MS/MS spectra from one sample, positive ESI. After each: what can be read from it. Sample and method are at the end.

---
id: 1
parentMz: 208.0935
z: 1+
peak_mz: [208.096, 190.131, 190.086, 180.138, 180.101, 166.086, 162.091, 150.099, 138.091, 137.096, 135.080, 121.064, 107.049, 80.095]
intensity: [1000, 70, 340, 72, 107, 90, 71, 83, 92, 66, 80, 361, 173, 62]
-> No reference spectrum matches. Formula: undetermined. Small ions: 137.096 C9H13O+. Retention time: 13.2 min.

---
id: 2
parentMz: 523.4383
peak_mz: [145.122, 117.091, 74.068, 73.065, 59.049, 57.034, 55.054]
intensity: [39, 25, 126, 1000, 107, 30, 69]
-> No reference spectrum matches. Formula: undetermined. Small ions: 73.065 C4H9O+, 59.049 C3H7O+, 55.054 C4H7+. Retention time: 20.3 min.

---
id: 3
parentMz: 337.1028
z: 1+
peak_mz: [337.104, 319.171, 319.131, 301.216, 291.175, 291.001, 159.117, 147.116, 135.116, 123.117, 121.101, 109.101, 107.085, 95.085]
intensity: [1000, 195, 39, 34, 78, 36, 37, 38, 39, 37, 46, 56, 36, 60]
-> Ion formula probably C18H18NaO5+. Retention time: 18.0 min.

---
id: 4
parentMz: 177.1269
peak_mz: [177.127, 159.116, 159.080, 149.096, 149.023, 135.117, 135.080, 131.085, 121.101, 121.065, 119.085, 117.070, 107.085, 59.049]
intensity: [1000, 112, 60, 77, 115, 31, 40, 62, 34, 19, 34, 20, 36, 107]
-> The ion is C12H17O+. Retention time: 13.5 min.
Peak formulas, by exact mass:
  59.049 C3H7O+
  107.085 C8H11+ (C4H6O lost)
  117.070 C9H9+ (C3H8O lost)
  119.085 C9H11+ (C3H6O lost)
  121.065 C8H9O+ (C4H8 lost)
  121.101 C9H13+ (C3H4O lost)
  131.085 C10H11+ (C2H6O lost)
  135.080 C9H11O+ (C3H6 lost)
  135.117 C10H15+ (C2H2O lost)
  149.096 C10H13O+ (C2H4 lost)
  159.116 C12H15+ (H2O lost)
  177.127 C12H17O+ precursor

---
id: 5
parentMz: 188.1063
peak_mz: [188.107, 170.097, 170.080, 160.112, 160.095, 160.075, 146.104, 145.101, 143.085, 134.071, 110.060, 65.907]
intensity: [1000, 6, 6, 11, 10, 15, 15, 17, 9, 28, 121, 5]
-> Ion C12H14NO+, likely [M+H]+ of C12H13NO; structure open. Retention time: 15.4 min.
Peak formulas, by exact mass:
  110.060 C6H8NO+ (C6H6 lost)
  143.085 C11H11+ (CH3NO lost)
  145.101 C11H13+ (HNCO lost)
  160.075 C10H10NO+ (C2H4 lost)
  160.112 C11H14N+ (CO lost)
  170.097 C12H12N+ (H2O lost)
  188.107 C12H14NO+ precursor

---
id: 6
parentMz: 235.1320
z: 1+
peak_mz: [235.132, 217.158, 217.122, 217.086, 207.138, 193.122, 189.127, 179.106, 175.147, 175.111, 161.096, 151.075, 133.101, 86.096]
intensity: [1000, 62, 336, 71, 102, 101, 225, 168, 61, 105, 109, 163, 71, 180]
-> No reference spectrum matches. Formula: undetermined. Mass differences fit H2O to 217.122, CO to 207.138, CH2O2 to 189.127, C2H4O2 to 175.111. Small ions: 133.101 C10H13+, 86.096 C5H12N+. Retention time: 14.2 min.

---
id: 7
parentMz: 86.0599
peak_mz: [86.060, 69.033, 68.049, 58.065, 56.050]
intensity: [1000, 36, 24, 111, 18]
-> Ion C4H8NO+, likely [M+H]+ of C4H7NO; structure open. Retention time: 25.6 min.
Peak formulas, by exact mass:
  56.050 C3H6N+ (CH2O lost)
  58.065 C3H8N+ (CO lost)
  68.049 C4H6N+ (H2O lost)
  69.033 C4H5O+ (NH3 lost)
  86.060 C4H8NO+ precursor

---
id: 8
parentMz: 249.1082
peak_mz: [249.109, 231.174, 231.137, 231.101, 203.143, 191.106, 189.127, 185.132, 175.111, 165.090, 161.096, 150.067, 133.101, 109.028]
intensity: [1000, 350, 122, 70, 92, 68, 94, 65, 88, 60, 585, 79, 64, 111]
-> Ion formula probably C12H18NaO4+. Retention time: 13.7 min.
Peak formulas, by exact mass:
  109.028 C6H5O2+
  133.101 C10H13+
  150.067 C9H10O2+•
  161.096 C11H13O+ (CH5NaO3 lost)
  165.090 C10H13O2+ (C2H5NaO2 lost)
  175.111 C12H15O+ (H3NaO3 lost)
  191.106 C12H15O2+ (H3NaO2 lost)
  249.109 C12H18NaO4+ precursor

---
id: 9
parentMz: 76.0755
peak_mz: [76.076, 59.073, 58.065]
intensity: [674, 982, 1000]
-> Tentatively Trimethylamine N-oxide, C[N+](C)(C)[O-] (C3H9NO, [M+H]+). Class: Organonitrogen compounds. Retention time: 23.9 min.
Peak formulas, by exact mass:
  58.065 C3H8N+ (H2O lost)
  76.076 C3H10NO+ precursor
Chance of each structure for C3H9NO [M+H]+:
  Trimethylamine N-oxide, C[N+](C)(C)[O-], p=51%
  N-methylethanamine oxide, CC[NH+](C)[O-], p=5%
  1-Amino-2-propanol, CC(O)CN, p=4%
  none of these, p=40%

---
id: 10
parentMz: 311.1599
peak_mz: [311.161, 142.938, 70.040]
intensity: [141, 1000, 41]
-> Ion formula probably C18H24NaO3+. Another ion of the same compound would help confirm this. Much of the strong signal is not assigned to this ion. Retention time: 18.6 min.

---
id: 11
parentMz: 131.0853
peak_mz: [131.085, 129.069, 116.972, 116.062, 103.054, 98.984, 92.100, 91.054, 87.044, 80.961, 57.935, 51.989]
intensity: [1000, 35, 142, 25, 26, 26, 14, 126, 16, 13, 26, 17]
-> The ion is C10H11+. Retention time: 17.2 min.

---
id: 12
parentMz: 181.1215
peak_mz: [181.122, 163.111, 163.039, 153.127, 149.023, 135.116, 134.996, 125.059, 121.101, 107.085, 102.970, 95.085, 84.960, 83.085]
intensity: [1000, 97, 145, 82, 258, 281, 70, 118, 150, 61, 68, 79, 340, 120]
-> Ion C11H17O2+, likely [M+H]+ of C11H16O2; structure open. Retention time: 18.5 min.
Peak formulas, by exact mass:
  83.085 C6H11+ (C5H6O2 lost)
  95.085 C7H11+ (C4H6O2 lost)
  107.085 C8H11+ (C3H6O2 lost)
  121.101 C9H13+ (C2H4O2 lost)
  125.059 C7H9O2+ (C4H8 lost)
  135.116 C10H15+ (CH2O2 lost)
  153.127 C10H17O+ (CO lost)
  163.111 C11H15O+ (H2O lost)
  181.122 C11H17O2+ precursor
Chance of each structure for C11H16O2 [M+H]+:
  Dihydroactinidiolide, CC1(C)CCCC2(C)OC(=O)C=C12, p=23%
  none of these, p=77%

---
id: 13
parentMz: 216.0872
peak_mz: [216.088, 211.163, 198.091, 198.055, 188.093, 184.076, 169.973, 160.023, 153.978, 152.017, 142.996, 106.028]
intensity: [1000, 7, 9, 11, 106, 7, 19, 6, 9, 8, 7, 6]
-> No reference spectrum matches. Formula: undetermined. Mass differences fit CO to 188.093. Retention time: 12.6 min.

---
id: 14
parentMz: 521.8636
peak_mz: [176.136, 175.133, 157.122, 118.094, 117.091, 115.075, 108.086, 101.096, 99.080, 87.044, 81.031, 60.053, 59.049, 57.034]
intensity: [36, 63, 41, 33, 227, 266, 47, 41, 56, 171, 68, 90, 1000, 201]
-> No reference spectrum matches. Formula: undetermined. Small ions: 117.091 C6H13O2+, 115.075 C6H11O2+, 99.080 C6H11O+, 87.044 C4H7O2+, 59.049 C3H7O+, 57.034 C3H5O+. Retention time: 20.1 min.

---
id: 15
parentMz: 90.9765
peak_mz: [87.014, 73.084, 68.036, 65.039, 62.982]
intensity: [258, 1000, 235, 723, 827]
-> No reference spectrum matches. Formula: undetermined. Mass differences fit CO to 62.982. Retention time: 22.1 min.

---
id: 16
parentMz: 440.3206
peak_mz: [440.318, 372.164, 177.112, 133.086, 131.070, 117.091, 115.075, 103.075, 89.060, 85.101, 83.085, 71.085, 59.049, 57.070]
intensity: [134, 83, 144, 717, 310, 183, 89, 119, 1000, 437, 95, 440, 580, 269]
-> Ion formula probably C21H46NO8+. This spectrum alone may not be enough to confirm it. Retention time: 19.5 min.
Peak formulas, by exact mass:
  57.070 C4H9+
  59.049 C3H7O+
  71.085 C5H11+
  83.085 C6H11+
  85.101 C6H13+
  89.060 C4H9O2+
  103.075 C5H11O2+
  115.075 C6H11O2+
  117.091 C6H13O2+
  131.070 C6H11O3+
  133.086 C6H13O3+
  177.112 C8H17O4+
  440.318 C21H46NO8+ precursor

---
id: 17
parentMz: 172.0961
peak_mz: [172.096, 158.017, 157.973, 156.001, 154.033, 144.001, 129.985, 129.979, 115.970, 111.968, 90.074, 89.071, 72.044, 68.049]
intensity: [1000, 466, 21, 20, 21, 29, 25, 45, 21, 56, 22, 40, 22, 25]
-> Ion formula probably C8H14NO3+. May be an in-source fragment. Retention time: 26.4 min.

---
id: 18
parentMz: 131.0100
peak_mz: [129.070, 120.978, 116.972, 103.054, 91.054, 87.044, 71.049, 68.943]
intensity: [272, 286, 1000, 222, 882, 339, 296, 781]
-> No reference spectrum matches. Formula: undetermined. Retention time: 29.9 min.

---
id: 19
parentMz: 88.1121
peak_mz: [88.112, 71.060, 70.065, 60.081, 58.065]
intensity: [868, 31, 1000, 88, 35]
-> The ion is C5H14N+. Retention time: 24.1 min.

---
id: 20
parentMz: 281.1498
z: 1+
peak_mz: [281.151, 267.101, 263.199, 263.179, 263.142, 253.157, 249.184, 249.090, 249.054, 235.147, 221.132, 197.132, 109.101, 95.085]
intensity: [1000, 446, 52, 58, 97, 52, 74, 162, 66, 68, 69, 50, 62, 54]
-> Ion formula probably C17H22NaO2+. Another ion of the same compound would help confirm this. Retention time: 19.0 min.

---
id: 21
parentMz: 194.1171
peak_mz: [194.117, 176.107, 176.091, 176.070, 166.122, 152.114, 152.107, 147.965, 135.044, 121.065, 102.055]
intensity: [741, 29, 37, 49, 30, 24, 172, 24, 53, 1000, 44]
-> Ion C11H16NO2+, likely [M+H]+ of C11H15NO2; structure open. Retention time: 12.7 min.
Peak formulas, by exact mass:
  102.055 C4H8NO2+ (C7H8 lost)
  121.065 C8H9O+ (C3H7NO lost)
  135.044 C8H7O2+ (C3H9N lost)
  152.107 C9H14NO+ (C2H2O lost)
  194.117 C11H16NO2+ precursor
Chance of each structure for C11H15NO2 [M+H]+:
  N-[2-(4-hydroxyphenyl)ethyl]-N-methylacetamide, CC(=O)N(C)CCc1ccc(O)cc1, p=36%
  none of these, p=64%

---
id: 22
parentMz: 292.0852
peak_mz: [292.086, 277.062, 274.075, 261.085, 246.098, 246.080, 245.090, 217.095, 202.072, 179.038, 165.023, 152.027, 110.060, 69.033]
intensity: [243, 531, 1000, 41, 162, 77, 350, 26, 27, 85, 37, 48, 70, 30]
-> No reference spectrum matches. Formula: undetermined. Mass differences fit H2O to 274.075. Small ions: 110.060 C6H8NO+. Retention time: 11.4 min.

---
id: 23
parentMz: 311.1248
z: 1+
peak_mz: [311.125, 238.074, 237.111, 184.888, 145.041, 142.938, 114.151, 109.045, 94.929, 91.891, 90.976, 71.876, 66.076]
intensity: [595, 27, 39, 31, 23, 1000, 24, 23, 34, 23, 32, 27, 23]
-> Ion formula probably C17H20NaO4+. Another ion of the same compound would help confirm this. Much of the strong signal is not assigned to this ion. Retention time: 23.2 min.

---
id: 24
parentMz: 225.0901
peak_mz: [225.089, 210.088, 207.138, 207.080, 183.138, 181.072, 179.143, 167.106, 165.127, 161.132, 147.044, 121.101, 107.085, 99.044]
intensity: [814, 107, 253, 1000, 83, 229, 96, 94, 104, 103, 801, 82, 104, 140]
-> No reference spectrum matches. Candidate ion formulas, none certain: C15H13O2+ 0.91. Top candidate: [M+H]+ of C15H12O2. Under C15H13O2+: main product ions: 207.080 C15H11O+, 147.044 C9H7O2+, 99.044 C5H7O2+. Mass differences fit H2O to 207.080, C6H6 to 147.044. Retention time: 15.7 min.

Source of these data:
Instrument: Q Exactive HF
Study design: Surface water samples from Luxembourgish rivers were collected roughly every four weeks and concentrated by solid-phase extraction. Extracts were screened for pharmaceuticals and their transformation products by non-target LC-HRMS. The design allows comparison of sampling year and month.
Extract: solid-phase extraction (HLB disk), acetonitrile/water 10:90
Material: river surface water
Method: LC-HRMS Q Exactive HF, positive mode
Setting: river, Luxembourg monitoring
Data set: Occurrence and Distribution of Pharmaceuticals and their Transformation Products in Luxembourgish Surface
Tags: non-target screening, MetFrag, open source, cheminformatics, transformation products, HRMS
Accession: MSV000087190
